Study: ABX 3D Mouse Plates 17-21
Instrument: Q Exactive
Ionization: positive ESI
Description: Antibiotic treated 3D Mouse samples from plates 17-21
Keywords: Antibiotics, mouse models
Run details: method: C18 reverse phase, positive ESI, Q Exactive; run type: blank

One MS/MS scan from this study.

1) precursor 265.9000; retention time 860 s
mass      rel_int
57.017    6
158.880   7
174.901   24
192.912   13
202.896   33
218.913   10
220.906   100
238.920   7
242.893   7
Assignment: Reads as inorganic or metal-containing ion.
